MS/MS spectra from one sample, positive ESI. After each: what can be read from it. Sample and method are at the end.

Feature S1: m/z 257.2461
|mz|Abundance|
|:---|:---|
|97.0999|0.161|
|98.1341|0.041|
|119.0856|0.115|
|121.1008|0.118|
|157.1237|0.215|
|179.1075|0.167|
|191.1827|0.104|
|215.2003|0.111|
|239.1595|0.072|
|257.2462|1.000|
Ion C16H33O2+, likely [M+H]+ of C16H32O2; structure open. Elutes at 253 s.

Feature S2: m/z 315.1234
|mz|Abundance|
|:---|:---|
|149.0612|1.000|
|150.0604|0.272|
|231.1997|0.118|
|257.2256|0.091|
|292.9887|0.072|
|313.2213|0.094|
Tentative composition C18H19O5+. This scan alone may not settle the call. Elutes at 262 s.

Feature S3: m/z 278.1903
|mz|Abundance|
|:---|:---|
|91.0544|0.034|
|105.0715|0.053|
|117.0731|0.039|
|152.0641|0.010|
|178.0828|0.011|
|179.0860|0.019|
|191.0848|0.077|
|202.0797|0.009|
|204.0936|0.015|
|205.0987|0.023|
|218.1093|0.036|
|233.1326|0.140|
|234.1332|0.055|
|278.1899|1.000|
Composition C20H24N+; not identified further. This scan alone may not settle the call. (p = 0.95). Elutes at 244 s.
Annotated peaks: 91.0544 = C7H7+; 179.0860 = C14H11+ (loss of C6H13N); 191.0848 = C15H11+ (loss of C5H13N); 233.1326 = C18H17+ (loss of C2H7N); 278.1899 = precursor

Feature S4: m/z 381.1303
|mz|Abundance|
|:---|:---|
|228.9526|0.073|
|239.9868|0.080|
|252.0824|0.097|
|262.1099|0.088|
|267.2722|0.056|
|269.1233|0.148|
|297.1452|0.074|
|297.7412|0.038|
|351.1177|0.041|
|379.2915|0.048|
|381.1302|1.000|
Tentative composition C20H22NaO6+. This scan alone may not settle the call. Elutes at 328 s.

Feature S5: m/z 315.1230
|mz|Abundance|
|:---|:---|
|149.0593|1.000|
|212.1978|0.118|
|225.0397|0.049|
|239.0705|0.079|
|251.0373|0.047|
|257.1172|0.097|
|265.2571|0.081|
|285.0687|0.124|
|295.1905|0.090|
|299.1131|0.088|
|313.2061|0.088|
Tentative composition C18H19O5+. (p = 0.67). Elutes at 328 s.
Annotated peaks: 149.0593 = C9H9O2+; 239.0705 = C15H11O3+ (loss of C3H8O2); 257.1172 = C16H17O3+ (loss of C2H2O2)
Structure candidates for C18H18O5 [M+H]+, most likely first: Diethylene glycol dibenzoate, O=C(OCCOCCOC(=O)c1ccccc1)c1ccccc1: 12%; something else: 88%

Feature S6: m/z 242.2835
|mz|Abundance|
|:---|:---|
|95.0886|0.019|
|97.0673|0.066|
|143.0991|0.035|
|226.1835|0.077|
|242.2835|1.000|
Composition C16H36N+; not identified further. Elutes at 401 s.

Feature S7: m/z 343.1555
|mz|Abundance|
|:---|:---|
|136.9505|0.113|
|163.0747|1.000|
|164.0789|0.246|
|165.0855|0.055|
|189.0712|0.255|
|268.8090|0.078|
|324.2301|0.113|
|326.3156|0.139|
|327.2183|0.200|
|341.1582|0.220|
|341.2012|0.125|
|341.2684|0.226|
Composition C20H23O5+; not identified further. This scan alone may not settle the call. Some main peaks are unassigned, so the spectrum may be mixed. Elutes at 266 s.

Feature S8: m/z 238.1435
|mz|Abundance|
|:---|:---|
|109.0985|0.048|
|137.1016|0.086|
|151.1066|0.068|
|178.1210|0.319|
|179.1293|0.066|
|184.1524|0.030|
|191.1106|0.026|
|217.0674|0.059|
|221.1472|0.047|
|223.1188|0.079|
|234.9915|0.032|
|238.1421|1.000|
Tentative composition C13H20NO3+. (p = 0.51). Elutes at 267 s.
Annotated peaks: 178.1210 = C11H16NO+ (loss of C2H4O2); 238.1421 = precursor

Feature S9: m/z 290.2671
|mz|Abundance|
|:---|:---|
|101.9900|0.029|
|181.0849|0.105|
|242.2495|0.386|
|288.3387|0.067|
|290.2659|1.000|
Tentative composition C16H36NO3+. (p = 0.54). Elutes at 286 s.
Annotated peaks: 242.2495 = C15H32NO+ (loss of CH4O2); 290.2659 = precursor
Structure candidates for C16H32O3 [M+NH4]+, most likely first: 16-hydroxypalmitic acid, O=C(O)CCCCCCCCCCCCCCCO: 11%; something else: 89%

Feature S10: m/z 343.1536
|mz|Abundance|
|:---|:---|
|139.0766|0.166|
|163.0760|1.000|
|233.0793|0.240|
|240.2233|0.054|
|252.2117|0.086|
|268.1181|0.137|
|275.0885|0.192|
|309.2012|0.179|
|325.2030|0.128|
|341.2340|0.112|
Tentative composition C20H23O5+. (p = 0.85). Elutes at 240 s.
Annotated peaks: 163.0760 = C10H11O2+; 233.0793 = C13H13O4+
Structure candidates for C20H22O5 [M+H]+, most likely first: Di(propylene glycol) dibenzoate, CC(COCC(C)OC(=O)c1ccccc1)OC(=O)c1ccccc1: 20%; something else: 80%

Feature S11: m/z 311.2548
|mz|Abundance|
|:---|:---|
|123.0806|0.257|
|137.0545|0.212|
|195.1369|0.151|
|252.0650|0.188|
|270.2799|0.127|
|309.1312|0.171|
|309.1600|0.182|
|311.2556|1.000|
Tentative composition C19H35O3+. This scan alone may not settle the call. Elutes at 410 s.

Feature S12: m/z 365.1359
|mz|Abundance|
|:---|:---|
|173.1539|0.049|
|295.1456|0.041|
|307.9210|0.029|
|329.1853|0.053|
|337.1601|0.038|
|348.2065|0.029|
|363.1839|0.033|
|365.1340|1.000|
Composition C20H22NaO5+; not identified further. This ion alone may not settle the call. Elutes at 324 s.

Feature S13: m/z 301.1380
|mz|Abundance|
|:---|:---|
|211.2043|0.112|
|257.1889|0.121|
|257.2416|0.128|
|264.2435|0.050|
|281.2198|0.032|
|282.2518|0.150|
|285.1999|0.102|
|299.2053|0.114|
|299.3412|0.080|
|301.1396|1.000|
Tentative composition C16H22NaO4+. This scan alone may not settle the call. Elutes at 378 s.

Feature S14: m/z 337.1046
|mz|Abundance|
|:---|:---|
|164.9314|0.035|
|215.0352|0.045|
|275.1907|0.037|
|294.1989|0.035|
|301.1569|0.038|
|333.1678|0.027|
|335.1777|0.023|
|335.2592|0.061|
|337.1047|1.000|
Tentative composition C18H18NaO5+. This ion alone may not settle the call. Elutes at 384 s.

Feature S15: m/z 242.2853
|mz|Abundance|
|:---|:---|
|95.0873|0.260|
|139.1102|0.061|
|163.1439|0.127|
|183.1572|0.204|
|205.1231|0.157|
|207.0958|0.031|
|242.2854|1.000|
Tentative composition C16H36N+. This scan alone may not settle the call. Elutes at 361 s.

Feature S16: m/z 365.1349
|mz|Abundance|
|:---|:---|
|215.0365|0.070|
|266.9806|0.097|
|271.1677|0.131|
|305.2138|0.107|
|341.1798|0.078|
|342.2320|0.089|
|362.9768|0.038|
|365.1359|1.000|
Composition C20H22NaO5+; not identified further. This ion alone may not settle the call. Elutes at 289 s.

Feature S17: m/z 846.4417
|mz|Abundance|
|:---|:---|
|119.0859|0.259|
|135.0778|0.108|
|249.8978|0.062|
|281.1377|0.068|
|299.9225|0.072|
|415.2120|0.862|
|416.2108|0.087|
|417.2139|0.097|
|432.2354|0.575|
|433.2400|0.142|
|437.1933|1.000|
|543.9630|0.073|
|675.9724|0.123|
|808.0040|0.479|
Ion C48H64NO12+, likely [2M+NH4]+ of C24H30O6; structure open. This ion alone may not settle the call. (p = 0.81). Elutes at 314 s.
Annotated peaks: 119.0859 = C9H11+; 281.1377 = C15H21O5+; 415.2120 = C24H31O6+; 416.2108 = C16H34NO11+; 432.2354 = C24H34NO6+; 437.1933 = C26H29O6+

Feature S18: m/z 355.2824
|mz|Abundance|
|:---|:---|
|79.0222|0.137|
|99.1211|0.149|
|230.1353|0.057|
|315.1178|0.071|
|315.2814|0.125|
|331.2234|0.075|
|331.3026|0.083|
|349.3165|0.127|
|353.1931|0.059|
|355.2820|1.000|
Composition C21H39O4+; not identified further. This scan alone may not settle the call. Elutes at 409 s.

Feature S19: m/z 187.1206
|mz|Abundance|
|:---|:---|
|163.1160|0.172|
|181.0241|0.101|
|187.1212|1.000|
Composition C10H16N2Na+; not identified further. This ion alone may not settle the call. Elutes at 256 s.

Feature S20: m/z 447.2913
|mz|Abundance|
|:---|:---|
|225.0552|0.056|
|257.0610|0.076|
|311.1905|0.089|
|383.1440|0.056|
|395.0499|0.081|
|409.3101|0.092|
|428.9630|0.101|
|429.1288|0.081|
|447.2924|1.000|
Tentative composition C21H44NaO8+. This ion alone may not settle the call. Elutes at 245 s.

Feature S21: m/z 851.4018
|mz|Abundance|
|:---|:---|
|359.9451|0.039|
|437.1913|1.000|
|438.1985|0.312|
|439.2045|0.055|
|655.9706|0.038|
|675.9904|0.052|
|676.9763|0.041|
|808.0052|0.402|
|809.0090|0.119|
Tentative composition C48H60NaO12+. This scan alone may not settle the call. (p = 0.76). Elutes at 316 s.
Structure candidates for C24H30O6 [2M+Na]+, most likely first: Eplerenone, COC(=O)C1CC2=CC(=O)CCC2(C)C23OC2CC2(C)C(CCC24CCC(=O)O4)C13: 30%; something else: 70%

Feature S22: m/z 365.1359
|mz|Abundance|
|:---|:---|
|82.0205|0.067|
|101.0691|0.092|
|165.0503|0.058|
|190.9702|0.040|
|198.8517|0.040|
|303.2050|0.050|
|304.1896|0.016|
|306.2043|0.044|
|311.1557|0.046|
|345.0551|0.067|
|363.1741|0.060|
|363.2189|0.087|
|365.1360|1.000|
Tentative composition C20H22NaO5+. This ion alone may not settle the call. Elutes at 390 s.

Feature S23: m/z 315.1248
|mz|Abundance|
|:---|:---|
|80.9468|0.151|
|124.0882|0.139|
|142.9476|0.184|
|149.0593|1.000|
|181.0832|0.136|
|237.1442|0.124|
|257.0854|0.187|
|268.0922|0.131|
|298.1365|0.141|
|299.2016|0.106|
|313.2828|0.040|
Tentative composition C18H19O5+. This scan alone may not settle the call. Elutes at 399 s.

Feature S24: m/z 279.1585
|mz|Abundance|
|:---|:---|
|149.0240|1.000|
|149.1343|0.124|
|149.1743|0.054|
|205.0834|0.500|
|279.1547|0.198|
Ion C16H23O4+, likely [M+H]+ of C16H22O4; structure open. This scan alone may not settle the call. (p = 0.93). Elutes at 381 s.
Annotated peaks: 149.0240 = C8H5O3+

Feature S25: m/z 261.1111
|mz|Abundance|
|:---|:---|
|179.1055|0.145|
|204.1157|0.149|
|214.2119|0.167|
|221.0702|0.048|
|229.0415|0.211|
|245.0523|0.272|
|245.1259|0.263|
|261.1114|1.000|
Tentative composition C13H18NaO4+. This scan alone may not settle the call. Elutes at 247 s.

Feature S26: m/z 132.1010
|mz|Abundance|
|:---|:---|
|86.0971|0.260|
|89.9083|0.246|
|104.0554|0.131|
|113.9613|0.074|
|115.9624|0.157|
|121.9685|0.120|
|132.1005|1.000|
Ion C6H14NO2+, likely [M+H]+ of C6H13NO2; structure open. Elutes at 370 s.

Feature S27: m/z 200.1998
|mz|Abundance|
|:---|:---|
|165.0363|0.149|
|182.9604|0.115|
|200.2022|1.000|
Composition C12H26NO+; not identified further. This scan alone may not settle the call. Elutes at 393 s.

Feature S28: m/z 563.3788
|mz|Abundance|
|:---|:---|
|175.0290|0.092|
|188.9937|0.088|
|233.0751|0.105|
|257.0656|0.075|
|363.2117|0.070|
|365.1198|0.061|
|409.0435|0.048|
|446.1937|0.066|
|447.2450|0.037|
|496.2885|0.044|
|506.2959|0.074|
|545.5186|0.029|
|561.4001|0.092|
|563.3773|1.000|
Composition C27H56NaO10+; not identified further. This ion alone may not settle the call. Elutes at 286 s.

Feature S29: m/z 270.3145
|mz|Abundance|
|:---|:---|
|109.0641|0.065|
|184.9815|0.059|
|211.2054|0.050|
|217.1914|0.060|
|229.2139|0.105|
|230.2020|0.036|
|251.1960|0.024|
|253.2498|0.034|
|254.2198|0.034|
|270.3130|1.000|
Tentative composition C18H40N+. Elutes at 407 s.

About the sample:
MS platform: maXis
Study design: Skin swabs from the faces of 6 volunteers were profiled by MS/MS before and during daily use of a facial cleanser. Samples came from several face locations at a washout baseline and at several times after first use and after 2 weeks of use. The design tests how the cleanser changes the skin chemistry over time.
Run type: blank
Dataset: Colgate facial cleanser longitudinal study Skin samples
